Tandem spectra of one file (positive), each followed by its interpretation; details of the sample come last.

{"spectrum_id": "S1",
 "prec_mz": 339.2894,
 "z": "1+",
 "peaks": [[91.054, 260, "C7H7+"], [95.086, 260, "C7H11+"], [97.101, 182, "C7H13+"], [105.034, 711, "C7H5O+"], [109.101, 199, "C8H13+"], [111.117, 87, "C8H15+"], [117.070, 88, "C9H9+"], [121.101, 180, "C9H13+"], [123.117, 103, "C9H15+"], [135.117, 178, "C10H15+"], [149.132, 88, "C11H17+"], [217.101, 114], [219.117, 260], [227.083, 377], [283.146, 999], [321.128, 90], [321.279, 88, "C21H37O2+ loss of H2O"], [339.289, 372, "precursor"]]}
Assignment: Tentative composition C21H39O3+. (p = 0.78). Observed at 18.2 min.

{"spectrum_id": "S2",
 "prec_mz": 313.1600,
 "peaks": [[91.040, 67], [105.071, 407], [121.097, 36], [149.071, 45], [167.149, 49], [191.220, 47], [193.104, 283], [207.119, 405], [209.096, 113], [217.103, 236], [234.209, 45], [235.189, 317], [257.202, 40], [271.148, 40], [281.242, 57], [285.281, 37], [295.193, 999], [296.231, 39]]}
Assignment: Ion formula C23H21O+; adduct and structure open. A better scan would help confirm this. Some main peaks are unassigned, so the spectrum may be mixed. Observed at 17.5 min.

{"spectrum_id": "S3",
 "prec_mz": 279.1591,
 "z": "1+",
 "peaks": [[95.049, 22], [95.086, 45, "C7H11+"], [105.034, 25], [109.101, 31], [149.023, 999, "C8H5O3+"], [261.221, 51]]}
Assignment: C16H23O4+; most likely C16H22O4 as [M+H]+. No structure assigned. Class: Benzene and substituted derivatives. (p = 0.97). Observed at 17.8 min.
Chance of each structure for C16H22O4 [M+H]+: Dibutyl phthalate, CCCCOC(=O)c1ccccc1C(=O)OCCCC, p=0.30 | Diisobutyl phthalate, CC(C)COC(=O)c1ccccc1C(=O)OCC(C)C, p=0.07 | MEHP, CCCCC(CC)COC(=O)c1ccccc1C(=O)O, p=0.05 | other, p=0.58

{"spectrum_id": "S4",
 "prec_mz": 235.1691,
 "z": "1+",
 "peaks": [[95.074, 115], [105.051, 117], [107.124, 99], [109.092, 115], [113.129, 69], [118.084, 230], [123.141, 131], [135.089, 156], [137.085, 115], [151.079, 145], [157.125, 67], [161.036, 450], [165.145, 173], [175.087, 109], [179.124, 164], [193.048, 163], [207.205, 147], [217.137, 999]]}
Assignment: Ion formula C15H23O2+; adduct and structure open. A better scan would help confirm this. Some main peaks are unassigned, so the spectrum may be mixed. Observed at 17.9 min.

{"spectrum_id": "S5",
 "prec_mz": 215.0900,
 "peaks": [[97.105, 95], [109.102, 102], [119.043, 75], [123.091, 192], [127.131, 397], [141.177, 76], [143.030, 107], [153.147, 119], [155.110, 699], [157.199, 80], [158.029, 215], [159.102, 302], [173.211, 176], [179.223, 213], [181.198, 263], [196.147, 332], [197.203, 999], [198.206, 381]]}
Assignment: Fragments with one fitting formula: 159.102 C8H15O3+, 109.102 C8H13+. Observed at 17.9 min.

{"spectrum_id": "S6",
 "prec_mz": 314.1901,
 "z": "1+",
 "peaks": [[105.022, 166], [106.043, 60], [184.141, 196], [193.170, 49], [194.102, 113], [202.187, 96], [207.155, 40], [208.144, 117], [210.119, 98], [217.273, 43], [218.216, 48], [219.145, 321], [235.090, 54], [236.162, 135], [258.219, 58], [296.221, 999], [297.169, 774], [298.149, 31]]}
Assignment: Tentative composition C23H24N+. Another ion of the same compound would help confirm this. Some main peaks are unassigned, so the spectrum may be mixed. Observed at 17.5 min.

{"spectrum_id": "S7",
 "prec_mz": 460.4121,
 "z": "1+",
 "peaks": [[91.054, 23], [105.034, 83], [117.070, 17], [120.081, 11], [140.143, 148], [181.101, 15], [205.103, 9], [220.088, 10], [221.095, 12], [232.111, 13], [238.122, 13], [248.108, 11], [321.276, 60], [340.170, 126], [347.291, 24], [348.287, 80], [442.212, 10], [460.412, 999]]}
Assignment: Fragments with one fitting formula: 140.143 C9H18N+, 120.081 C8H10N+, 117.070 C9H9+, 91.054 C7H7+. Observed at 18.5 min.

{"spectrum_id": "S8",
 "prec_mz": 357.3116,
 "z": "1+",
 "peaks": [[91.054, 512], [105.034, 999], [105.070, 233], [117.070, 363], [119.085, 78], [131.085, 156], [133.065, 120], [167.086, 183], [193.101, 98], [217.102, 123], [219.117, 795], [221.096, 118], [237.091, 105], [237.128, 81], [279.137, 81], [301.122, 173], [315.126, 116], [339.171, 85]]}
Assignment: Fragments with one fitting formula: 131.085 C10H11+, 119.085 C9H11+, 117.070 C9H9+, 105.070 C8H9+, 91.054 C7H7+. Observed at 17.8 min.

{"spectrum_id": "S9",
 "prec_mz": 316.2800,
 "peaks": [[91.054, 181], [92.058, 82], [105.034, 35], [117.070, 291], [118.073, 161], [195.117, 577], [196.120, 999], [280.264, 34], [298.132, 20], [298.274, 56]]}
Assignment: Fragments with one fitting formula: 91.054 C7H7+. Observed at 17.8 min.

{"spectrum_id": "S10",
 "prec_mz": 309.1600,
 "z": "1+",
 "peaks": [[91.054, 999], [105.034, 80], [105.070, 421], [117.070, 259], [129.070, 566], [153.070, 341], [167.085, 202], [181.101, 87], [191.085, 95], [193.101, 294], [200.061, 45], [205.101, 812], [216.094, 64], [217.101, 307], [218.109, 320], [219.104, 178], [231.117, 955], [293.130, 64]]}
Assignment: Formula candidates: C19H21N2O2+ (95% of fragment height). The first would be C19H20N2O2 as [M+H]+. Assuming C19H21N2O2+: peaks explained: 231.117 C18H15+, 217.101 C17H13+, 205.101 C16H13+, 193.101 C15H13+, 191.085 C15H11+, 181.101 C14H13+, 167.085 C13H11+, 153.070 C12H9+, 129.070 C10H9+, 117.070 C9H9+, 105.070 C8H9+, 105.034 C7H5O+, 91.054 C7H7+. Observed at 17.0 min.

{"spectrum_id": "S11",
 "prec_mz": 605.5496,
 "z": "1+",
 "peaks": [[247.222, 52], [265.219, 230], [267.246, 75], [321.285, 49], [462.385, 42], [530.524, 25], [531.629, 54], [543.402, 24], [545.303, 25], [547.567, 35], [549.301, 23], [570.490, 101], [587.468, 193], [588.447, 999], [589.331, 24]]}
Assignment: Ion formula C39H73O4+; adduct and structure open. A better scan would help confirm this. Observed at 17.4 min.

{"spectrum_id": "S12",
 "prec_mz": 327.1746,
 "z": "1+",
 "peaks": [[91.054, 220, "C7H7+"], [105.034, 418, "C7H5O+"], [105.070, 727, "C8H9+"], [107.049, 104, "C7H7O+"], [117.070, 56, "C9H9+"], [129.070, 68, "C10H9+"], [131.086, 63, "C10H11+"], [181.101, 142, "C14H13+"], [205.101, 147, "C16H13+"], [205.122, 74], [207.117, 91, "C16H15+"], [209.096, 49, "C15H13O+"], [221.096, 154, "C16H13O+"], [223.112, 48, "C16H15O+"], [231.117, 239, "C18H15+ loss of C6H8O"], [249.128, 153, "C18H17O+ loss of C6H6"], [309.164, 101, "C24H21+ loss of H2O"], [327.175, 999, "precursor"]]}
Assignment: C24H23O+; most likely C24H22O as [M+H]+. No structure assigned. (p = 0.83). Observed at 18.3 min.

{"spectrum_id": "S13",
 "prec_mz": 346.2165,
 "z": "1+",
 "peaks": [[91.054, 999, "C7H7+"], [92.058, 266], [105.033, 227, "C7H5O+"], [105.070, 128, "C8H9+"], [117.070, 394, "C9H9+"], [129.070, 195, "C10H9+"], [131.085, 225, "C10H11+"], [132.089, 150], [133.064, 65, "C9H9O+"], [181.102, 67, "C14H13+"], [193.101, 50, "C15H13+"], [207.116, 155, "C16H15+"], [228.147, 80], [239.056, 95], [253.123, 231], [262.049, 73], [328.208, 62], [331.169, 80]]}
Assignment: Tentative composition C24H28NO+. (p = 0.63). Observed at 17.8 min.

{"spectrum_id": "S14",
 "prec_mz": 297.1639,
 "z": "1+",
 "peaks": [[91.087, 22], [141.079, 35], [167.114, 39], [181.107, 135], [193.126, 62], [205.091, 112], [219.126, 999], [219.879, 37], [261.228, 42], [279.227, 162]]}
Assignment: Ion formula C23H21+; adduct and structure open. A better scan would help confirm this. Some main peaks are unassigned, so the spectrum may be mixed. Observed at 18.6 min.

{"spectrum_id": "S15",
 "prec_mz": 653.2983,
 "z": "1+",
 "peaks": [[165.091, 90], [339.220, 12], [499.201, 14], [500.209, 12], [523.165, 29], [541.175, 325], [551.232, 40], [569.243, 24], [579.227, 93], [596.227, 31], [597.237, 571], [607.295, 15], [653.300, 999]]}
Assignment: Mass differences fit C4H8 to 597.237. Formula candidates: C40H42N2NaO5+ (100% of fragment height); C35H46N2O8P+ (100% of fragment height). The first would be C40H42N2O5 as [M+Na]+. Assuming C40H42N2NaO5+: fragment formulas: 597.237 C36H34N2NaO5+, 579.227 C36H32N2NaO4+, 541.175 C32H26N2NaO5+, 523.165 C32H24N2NaO4+, 165.091 C10H13O2+. Observed at 17.6 min.

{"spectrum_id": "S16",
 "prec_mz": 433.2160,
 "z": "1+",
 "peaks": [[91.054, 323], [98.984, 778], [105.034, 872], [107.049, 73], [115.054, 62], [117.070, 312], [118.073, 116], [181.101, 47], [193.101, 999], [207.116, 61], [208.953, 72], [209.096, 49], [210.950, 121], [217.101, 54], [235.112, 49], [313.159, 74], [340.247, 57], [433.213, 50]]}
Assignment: Fragments with one fitting formula: 117.070 C9H9+, 115.054 C9H7+, 91.054 C7H7+. Observed at 18.7 min.

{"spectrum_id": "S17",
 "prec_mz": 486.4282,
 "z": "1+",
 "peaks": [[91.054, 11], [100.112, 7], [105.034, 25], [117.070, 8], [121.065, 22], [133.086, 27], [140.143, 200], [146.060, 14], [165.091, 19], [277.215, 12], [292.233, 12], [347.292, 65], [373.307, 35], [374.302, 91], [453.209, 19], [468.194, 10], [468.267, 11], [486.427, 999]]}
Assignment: Fragments with one fitting formula: 140.143 C9H18N+, 91.054 C7H7+. Observed at 18.1 min.

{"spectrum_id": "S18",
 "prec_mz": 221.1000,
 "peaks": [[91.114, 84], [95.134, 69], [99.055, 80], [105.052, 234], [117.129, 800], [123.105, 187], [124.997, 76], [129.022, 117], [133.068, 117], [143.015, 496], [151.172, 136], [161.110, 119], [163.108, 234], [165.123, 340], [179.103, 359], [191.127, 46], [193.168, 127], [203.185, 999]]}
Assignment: Fragments with one fitting formula: 99.055 C4H7N2O+. Observed at 18.0 min.

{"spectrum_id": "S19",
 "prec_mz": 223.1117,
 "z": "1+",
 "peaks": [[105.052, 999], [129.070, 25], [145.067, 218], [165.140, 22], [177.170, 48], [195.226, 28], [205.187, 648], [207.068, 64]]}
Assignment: Ion formula C16H15O+; adduct and structure open. A better scan would help confirm this. Some main peaks are unassigned, so the spectrum may be mixed. Observed at 18.3 min.

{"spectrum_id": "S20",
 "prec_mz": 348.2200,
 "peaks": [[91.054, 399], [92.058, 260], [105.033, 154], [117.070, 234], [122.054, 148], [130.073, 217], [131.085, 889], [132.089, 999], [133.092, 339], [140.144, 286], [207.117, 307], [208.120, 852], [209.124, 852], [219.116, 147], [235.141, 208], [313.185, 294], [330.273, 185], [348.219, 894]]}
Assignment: Fragments with one fitting formula: 140.144 C9H18N+, 131.085 C10H11+, 117.070 C9H9+, 91.054 C7H7+. Observed at 18.5 min.

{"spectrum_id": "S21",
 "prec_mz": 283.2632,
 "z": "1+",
 "peaks": [[91.054, 238, "C7H7+"], [95.086, 379, "C7H11+"], [97.101, 265, "C7H13+"], [109.101, 435, "C8H13+"], [111.117, 169, "C8H15+"], [121.101, 193, "C9H13+"], [123.117, 370, "C9H15+"], [135.117, 158, "C10H15+"], [137.132, 242, "C10H17+"], [149.133, 170, "C11H17+"], [151.148, 231, "C11H19+"], [163.148, 178], [177.163, 171], [205.101, 144], [227.083, 999], [237.128, 313], [247.242, 232, "C18H31+ loss of 2 H2O"], [283.263, 624, "precursor"]]}
Assignment: C18H35O2+; most likely C18H34O2 as [M+H]+. No structure assigned. (p = 0.74). Observed at 17.7 min.

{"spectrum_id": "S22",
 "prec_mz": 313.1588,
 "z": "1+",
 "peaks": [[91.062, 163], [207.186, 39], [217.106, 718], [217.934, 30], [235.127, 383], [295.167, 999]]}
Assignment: Tentative composition C23H21O+. A better scan would help confirm this. Some main peaks are unassigned, so the spectrum may be mixed. Observed at 18.6 min.

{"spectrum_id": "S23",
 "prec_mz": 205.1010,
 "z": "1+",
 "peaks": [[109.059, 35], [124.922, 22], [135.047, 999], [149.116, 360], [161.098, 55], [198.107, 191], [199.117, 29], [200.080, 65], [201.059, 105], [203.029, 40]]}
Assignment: Tentative composition C16H13+. Another ion of the same compound would help confirm this. Some main peaks are unassigned, so the spectrum may be mixed. Observed at 17.7 min.

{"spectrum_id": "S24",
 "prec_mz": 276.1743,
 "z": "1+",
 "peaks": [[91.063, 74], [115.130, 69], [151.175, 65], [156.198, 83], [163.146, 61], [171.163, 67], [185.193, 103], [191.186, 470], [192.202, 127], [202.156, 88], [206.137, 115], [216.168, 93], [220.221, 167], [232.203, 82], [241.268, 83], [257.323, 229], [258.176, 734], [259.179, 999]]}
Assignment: Ion formula C20H22N+; adduct and structure open. A better scan would help confirm this. Observed at 18.4 min.

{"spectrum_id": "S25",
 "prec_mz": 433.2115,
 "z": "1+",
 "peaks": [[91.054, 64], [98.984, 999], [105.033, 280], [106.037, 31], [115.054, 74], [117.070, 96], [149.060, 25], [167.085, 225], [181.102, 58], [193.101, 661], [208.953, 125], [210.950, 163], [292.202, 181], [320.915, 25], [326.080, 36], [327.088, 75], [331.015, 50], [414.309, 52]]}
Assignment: Fragments with one fitting formula: 117.070 C9H9+, 115.054 C9H7+, 91.054 C7H7+. Observed at 17.7 min.

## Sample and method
Sample origin: Homo sapiens
Mass spectrometer: LTQ Orbitrap Velos
Method: lipidomics, positive mode, LC-MS/MS, LTQ Orbitrap Velos
Time: 12 h
Extract: MPLEx chloroform/methanol, lipid phase
Treatment: icMERS-CoV infection
Material: primary human airway epithelial cells
Dataset: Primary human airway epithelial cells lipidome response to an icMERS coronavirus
